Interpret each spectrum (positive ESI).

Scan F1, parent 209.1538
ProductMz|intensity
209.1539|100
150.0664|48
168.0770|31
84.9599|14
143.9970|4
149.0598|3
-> Ion formula C13H21O2+; adduct and structure open. This scan alone may not settle the call. Retention time: 4.0 min.

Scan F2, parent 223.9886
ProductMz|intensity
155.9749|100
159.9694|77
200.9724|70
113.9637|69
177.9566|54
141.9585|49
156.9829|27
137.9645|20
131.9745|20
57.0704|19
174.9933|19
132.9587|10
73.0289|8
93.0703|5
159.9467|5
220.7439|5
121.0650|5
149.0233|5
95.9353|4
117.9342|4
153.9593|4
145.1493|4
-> Likely inorganic or metal-containing ion. Confidence 0.80. Retention time: 4.0 min.

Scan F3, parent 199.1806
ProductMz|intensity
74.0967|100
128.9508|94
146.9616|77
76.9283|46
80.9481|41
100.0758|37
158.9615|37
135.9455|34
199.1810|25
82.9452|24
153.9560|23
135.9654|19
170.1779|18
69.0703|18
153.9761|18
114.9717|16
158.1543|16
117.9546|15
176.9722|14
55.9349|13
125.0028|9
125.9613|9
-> Ion formula probably C11H23N2O+. Much of the strong signal is not assigned to this ion. Retention time: 4.0 min.

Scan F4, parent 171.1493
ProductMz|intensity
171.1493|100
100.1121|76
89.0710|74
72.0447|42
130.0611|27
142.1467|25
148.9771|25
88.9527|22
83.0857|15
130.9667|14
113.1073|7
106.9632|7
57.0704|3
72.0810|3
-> Likely formula C9H18N2O ([M+H]+, ion C9H19N2O+). Confidence 0.79. Retention time: 4.0 min.
Structure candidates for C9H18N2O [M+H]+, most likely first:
2-amino-N-cyclohexylpropanamide, CC(N)C(=O)NC1CCCCC1 24%
1-Cyclohexyl-3-ethylurea, CCNC(=O)NC1CCCCC1 12%
none of these 64%
Peak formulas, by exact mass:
171.1493 precursor
113.1073 C6H13N2+ (C3H6O lost)
100.1121 C6H14N+ (C3H5NO lost)
89.0710 C3H9N2O+ (C6H10 lost)
83.0857 C6H11+ (C3H8N2O lost)
72.0810 C4H10N+ (C5H9NO lost)
72.0447 C3H6NO+ (C6H13N lost)
57.0704 C4H9+ (C5H10N2O lost)

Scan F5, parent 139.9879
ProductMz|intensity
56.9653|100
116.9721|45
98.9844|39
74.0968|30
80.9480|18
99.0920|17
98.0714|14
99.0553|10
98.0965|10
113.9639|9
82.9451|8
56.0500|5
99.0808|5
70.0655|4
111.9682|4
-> Likely inorganic or metal-containing ion. This scan alone may not settle the call. Confidence 0.78. Retention time: 4.0 min.

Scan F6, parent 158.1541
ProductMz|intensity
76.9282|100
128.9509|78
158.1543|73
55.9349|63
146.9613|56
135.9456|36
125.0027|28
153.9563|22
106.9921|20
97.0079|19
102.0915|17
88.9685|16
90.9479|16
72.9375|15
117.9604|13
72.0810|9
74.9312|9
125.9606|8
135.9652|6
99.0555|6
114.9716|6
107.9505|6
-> Ion formula probably C9H20NO+. Much of the strong signal is not assigned to this ion. Retention time: 4.0 min.

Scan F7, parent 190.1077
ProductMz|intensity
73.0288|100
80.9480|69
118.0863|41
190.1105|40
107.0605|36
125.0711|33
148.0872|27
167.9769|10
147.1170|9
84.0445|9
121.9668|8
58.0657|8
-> Ion formula probably C8H16NO4+. This scan alone may not settle the call. Retention time: 4.0 min.

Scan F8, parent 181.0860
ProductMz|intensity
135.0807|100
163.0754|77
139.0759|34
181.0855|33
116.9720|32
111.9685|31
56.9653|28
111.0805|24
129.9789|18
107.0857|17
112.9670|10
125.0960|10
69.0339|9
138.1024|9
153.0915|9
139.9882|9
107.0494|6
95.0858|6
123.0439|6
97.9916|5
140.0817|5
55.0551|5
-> Likely formula C10H12O3 ([M+H]+, ion C10H13O3+). Confidence 0.85. Retention time: 4.0 min.
Peak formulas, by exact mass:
181.0855 precursor
163.0754 C10H11O2+ (H2O lost)
153.0915 C9H13O2+ (CO lost)
139.0759 C8H11O2+ (C2H2O lost)
135.0807 C9H11O+ (CH2O2 lost)
125.0960 C8H13O+ (C2O2 lost)
123.0439 C7H7O2+ (C3H6O lost)
111.0805 C7H11O+ (C3H2O2 lost)
107.0857 C8H11+ (C2H2O3 lost)
107.0494 C7H7O+ (C3H6O2 lost)
95.0858 C7H11+ (C3H2O3 lost)
69.0339 C4H5O+ (C6H8O2 lost)
55.0551 C4H7+ (C6H6O3 lost)

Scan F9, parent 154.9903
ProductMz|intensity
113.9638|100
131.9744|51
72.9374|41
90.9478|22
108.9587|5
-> Likely inorganic or metal-containing ion. Confidence 0.80. Retention time: 4.1 min.

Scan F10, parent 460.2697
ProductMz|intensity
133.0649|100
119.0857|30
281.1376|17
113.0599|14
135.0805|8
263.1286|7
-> Ion formula probably C26H38NO6+. Confidence 0.84. Retention time: 4.1 min.
Peak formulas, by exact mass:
281.1376 C15H21O5+ (C11H17NO lost)
263.1286 C15H19O4+ (C11H19NO2 lost)
135.0805 C9H11O+
133.0649 C9H9O+
119.0857 C9H11+
113.0599 C6H9O2+

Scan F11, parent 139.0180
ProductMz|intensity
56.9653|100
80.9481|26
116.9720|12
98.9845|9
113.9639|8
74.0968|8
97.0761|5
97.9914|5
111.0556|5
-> Likely inorganic or metal-containing ion. Confidence 0.80. Retention time: 4.1 min.

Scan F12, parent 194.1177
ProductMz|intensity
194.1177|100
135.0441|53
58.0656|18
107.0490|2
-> Likely formula C11H16NO2 ([M]+, ion C11H16NO2+). Confidence 0.88. Retention time: 4.1 min.
Structure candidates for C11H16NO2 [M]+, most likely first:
(4-carboxyphenyl)methyl-trimethylazanium, C[N+](C)(C)Cc1ccc(C(=O)O)cc1 57%
(3-carboxyphenyl)methyl-trimethylazanium, C[N+](C)(C)Cc1cccc(C(=O)O)c1 6%
none of these 37%
Peak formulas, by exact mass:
194.1177 precursor
135.0441 C8H7O2+ (C3H9N lost)
107.0490 C7H7O+ (C4H9NO lost)
58.0656 C3H8N+ (C8H8O2 lost)

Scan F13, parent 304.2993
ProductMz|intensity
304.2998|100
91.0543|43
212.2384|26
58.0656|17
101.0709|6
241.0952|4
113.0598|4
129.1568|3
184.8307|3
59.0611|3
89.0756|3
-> Likely Benzododecinium, CCCCCCCCCCCC[N+](C)(C)Cc1ccccc1 or a close isomer (C21H38N, [M]+). Confidence 0.72. Retention time: 4.1 min.
Structure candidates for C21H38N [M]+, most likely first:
Benzododecinium, CCCCCCCCCCCC[N+](C)(C)Cc1ccccc1 72%
none of these 28%
Peak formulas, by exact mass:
304.2998 precursor
212.2384 C14H30N+ (C7H8 lost)
91.0543 C7H7+
58.0656 C3H8N+

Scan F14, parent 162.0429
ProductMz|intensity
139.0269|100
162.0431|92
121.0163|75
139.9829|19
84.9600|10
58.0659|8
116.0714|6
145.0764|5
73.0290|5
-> Fragments with one fitting formula: 58.0659 C3H8N+. Retention time: 4.2 min.

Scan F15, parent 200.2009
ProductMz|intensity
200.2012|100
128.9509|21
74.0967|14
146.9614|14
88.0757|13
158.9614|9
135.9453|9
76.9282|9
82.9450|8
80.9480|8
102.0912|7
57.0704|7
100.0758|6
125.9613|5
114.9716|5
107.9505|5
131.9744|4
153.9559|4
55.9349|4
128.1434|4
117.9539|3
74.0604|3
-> Likely formula C12H25NO ([M+H]+, ion C12H26NO+). Retention time: 4.2 min.

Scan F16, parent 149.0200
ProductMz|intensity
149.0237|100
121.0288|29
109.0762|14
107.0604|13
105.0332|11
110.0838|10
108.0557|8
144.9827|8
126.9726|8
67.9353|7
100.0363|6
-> Not annotated. Retention time: 4.2 min.

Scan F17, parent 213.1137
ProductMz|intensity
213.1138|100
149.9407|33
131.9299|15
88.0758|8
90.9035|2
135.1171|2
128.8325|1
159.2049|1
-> Likely inorganic or metal-containing ion. Confidence 0.80. Retention time: 4.2 min.

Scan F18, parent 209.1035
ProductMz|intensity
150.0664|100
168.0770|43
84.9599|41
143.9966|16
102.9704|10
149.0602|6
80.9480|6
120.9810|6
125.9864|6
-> Ion formula probably C9H13N4O2+. Another ion of the same compound would help confirm this. Confidence 0.69. Retention time: 4.2 min.
Peak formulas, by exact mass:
168.0770 C7H10N3O2+ (C2H3N lost)
150.0664 C7H8N3O+ (C2H5NO lost)

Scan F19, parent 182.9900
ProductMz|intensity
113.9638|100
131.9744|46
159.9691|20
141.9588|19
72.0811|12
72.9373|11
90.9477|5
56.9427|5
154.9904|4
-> Likely inorganic or metal-containing ion. Confidence 0.80. Retention time: 4.2 min.

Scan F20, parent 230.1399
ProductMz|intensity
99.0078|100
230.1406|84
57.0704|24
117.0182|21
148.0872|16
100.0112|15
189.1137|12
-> Ion formula C12H16N5+; adduct and structure open. This scan alone may not settle the call. Retention time: 4.2 min.

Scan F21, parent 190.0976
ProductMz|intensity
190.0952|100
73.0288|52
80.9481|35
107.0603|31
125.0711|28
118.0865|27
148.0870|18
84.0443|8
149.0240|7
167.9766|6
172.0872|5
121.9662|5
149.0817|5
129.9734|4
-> Losses from the precursor: H2O to 172.0872, C2H2O to 148.0870. Fragments with one fitting formula: 172.0872 C10H10N3+, 148.0870 C8H10N3+, 107.0603 C6H7N2+, 84.0443 C4H6NO+. Retention time: 4.2 min.

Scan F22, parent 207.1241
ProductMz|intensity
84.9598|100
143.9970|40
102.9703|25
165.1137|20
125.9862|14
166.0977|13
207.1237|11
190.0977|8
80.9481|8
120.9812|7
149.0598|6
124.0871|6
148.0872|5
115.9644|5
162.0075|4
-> Ion formula probably C10H15N4O+. Another ion of the same compound would help confirm this. Much of the strong signal is not assigned to this ion. Retention time: 4.2 min.

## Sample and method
Acquired on: Q Exactive
This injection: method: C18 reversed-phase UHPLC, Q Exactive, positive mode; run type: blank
Title: EMP 500 Metabolomics
Keywords: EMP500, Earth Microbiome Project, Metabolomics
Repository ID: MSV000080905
